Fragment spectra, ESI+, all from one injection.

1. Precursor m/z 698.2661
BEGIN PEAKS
• 97.0288 — 5171 = C5H5O2+
• 147.0441 — 8032 = C9H7O2+
• 159.0802 — 800 = C11H11O+
• 167.0338 — 3542 = C8H7O4+
• 187.0754 — 570 = C12H11O2+
• 215.0698 — 2172 = C13H11O3+
• 243.0660 — 679 = C14H11O4+
• 261.0755 — 10000 = C14H13O5+
• 279.0862 — 1842 = C14H15O6+
• 287.7905 — 427
• 374.0552 — 424 = C10H16NO14+
• 411.1287 — 506 = C19H23O10+
END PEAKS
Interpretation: Ion formula probably C32H44NO16+. Estimated probability 0.72. Retention 306 s.

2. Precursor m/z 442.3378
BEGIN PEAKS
• 57.0344 — 662 = C3H5O+
• 59.0499 — 10000 = C3H7O+
• 117.0912 — 6182 = C6H13O2+
• 175.1329 — 2485 = C9H19O3+
• 233.1740 — 728 = C12H25O4+
END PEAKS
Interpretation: Likely PPG (7), CC(O)COC(C)COC(C)COC(C)COC(C)COC(C)COC(C)CO (C21H44O8, [M+NH4]+). Estimated probability 0.86. Retention 373 s.
Structure candidates for C21H44O8 [M+NH4]+, most likely first: PPG (7), CC(O)COC(C)COC(C)COC(C)COC(C)COC(C)COC(C)CO, p=86% | CC(O)COCC(C)OCC(C)OCC(C)OCC(C)OCC(C)OCC(C)O, p=3% | not listed, p=11%

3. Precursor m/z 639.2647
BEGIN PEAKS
• 69.0343 — 426 = C4H5O+
• 107.0860 — 2393 = C8H11+
• 135.0811 — 1242 = C9H11O+
• 137.0958 — 474 = C9H13O+
• 149.0960 — 466 = C10H13O+
• 159.0805 — 483 = C11H11O+
• 161.0969 — 681 = C11H13O+
• 163.0752 — 10000 = C10H11O2+
• 163.1128 — 533 = C11H15O+
• 199.1126 — 933 = C14H15O+
• 225.1284 — 1194 = C16H17O+
• 243.1380 — 593 = C16H19O2+
• 249.1646 — 472 = C19H21+
• 253.1212 — 539 = C17H17O2+
• 255.1390 — 1141 = C17H19O2+
• 267.1753 — 1566 = C19H23O+
• 277.1583 — 793 = C20H21O+
• 285.1874 — 667
• 295.1692 — 4272 = C20H23O2+
• 313.1457 — 592
• 313.1789 — 8755 = C20H25O3+
• 337.1823 — 652
• 355.1904 — 2590 = C22H27O4+
• 477.0390 — 405
END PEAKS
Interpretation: Ion formula probably C31H43O14+. Estimated probability 0.55. Retention 298 s.

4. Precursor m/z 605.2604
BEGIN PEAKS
• 95.0571 — 428
• 140.0706 — 479 = C7H10NO2+
• 297.1225 — 400 = C17H17N2O3+
• 385.1786 — 548
• 430.1782 — 728
• 446.1725 — 1304 = C25H24N3O5+
• 447.1756 — 2507 = C22H27N2O8+
• 448.1860 — 2761 = C25H26N3O5+
• 569.2385 — 2032 = C32H33N4O6+ loss of 2 H2O
• 587.2496 — 10000 = C32H35N4O7+ loss of H2O
END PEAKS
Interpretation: Ion formula probably C32H37N4O8+. A better scan would help confirm this. Estimated probability 0.69. Retention 312 s.

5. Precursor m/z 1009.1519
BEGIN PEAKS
• 153.0182 — 3811 = C7H5O4+
• 277.0341 — 10000 = C13H9O7+
• 303.0134 — 2827
• 393.0811 — 687 = C18H17O10+
END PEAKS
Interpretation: Ion formula probably C45H37O27+. Another ion of the same compound would help confirm this. Estimated probability 0.78. Retention 314 s.

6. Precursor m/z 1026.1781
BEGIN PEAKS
• 109.0287 — 452 = C6H5O2+
• 127.0391 — 459 = C6H7O3+
• 153.0182 — 3274 = C7H5O4+
• 277.0341 — 10000 = C13H9O7+
• 303.0134 — 3677
• 319.0084 — 530
• 393.0811 — 959 = C18H17O10+
• 839.1287 — 871 = C38H31O22+
• 935.0759 — 603
END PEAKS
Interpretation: Ion formula probably C45H40NO27+. Estimated probability 0.51. Retention 314 s.

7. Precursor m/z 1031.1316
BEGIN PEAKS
• 344.2480 — 448
• 345.0605 — 10000 = C17H13O8+
• 346.0635 — 4473
• 469.0388 — 446
• 639.0574 — 507
• 911.9026 — 432
• 1031.1302 — 1027 = C45H36NaO27+ (precursor)
END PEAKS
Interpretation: Ion formula probably C45H36NaO27+. Another ion of the same compound would help confirm this. Estimated probability 0.80. Retention 314 s.

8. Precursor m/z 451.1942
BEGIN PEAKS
• 90.9870 — 120
• 101.9484 — 126
• 132.0422 — 147
• 185.0421 — 524 = C6H10NaO5+
• 259.1779 — 150
• 263.9242 — 143
• 288.1332 — 1519 = C15H21NaO4+•
• 289.1417 — 1025 = C15H22NaO4+
• 336.6870 — 195
• 336.7253 — 322
• 420.1754 — 193 = C20H29NaO8+•
• 421.1798 — 165
• 451.1938 — 10000 = C21H32NaO9+ (precursor)
END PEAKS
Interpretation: [M+Na]+ of C21H32O9; a weak lead is CCCCOCC=Cc1cc(OC)c(OC2OC(CO)C(O)C(O)C2O)c(OC)c1 or something close to it. Class: Organooxygen compounds. Estimated probability 0.63. Retention 367 s.
Structure candidates for C21H32O9 [M+Na]+, most likely first: CCCCOCC=Cc1cc(OC)c(OC2OC(CO)C(O)C(O)C2O)c(OC)c1, p=63% | not listed, p=37%

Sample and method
Source: Euphorbia jansenvillensis
Mass spectrometer: Orbitrap Fusion
Run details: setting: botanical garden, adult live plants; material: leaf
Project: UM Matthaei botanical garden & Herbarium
Keywords: Plant peptides
